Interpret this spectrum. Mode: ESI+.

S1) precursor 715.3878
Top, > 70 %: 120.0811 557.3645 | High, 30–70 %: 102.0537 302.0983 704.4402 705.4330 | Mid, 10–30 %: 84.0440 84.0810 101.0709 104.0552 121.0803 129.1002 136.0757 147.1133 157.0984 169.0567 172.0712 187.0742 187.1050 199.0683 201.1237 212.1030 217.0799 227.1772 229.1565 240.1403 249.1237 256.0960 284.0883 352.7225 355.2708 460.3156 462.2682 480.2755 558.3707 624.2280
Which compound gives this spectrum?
Fragments with one fitting formula: 136.0757 C8H10NO+, 120.0811 C8H10N+, 102.0537 C4H8NO2+, 101.0709 C4H9N2O+, 84.0810 C5H10N+, 84.0440 C4H6NO+. Elutes at 4.8 min.

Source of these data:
Organism or sample type: Mus musculus
Acquired on: maXis
Background: antibiotic treated (ampicillin, vancomycin, neomycin, metronidazole)
Health: healthy
Method: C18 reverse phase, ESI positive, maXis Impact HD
Extract: methanol-water (7:3)
Treatment: gavage of Tyrosocholic acid
Material: duodenum
Data set: Antibiotic Mice All Tissue
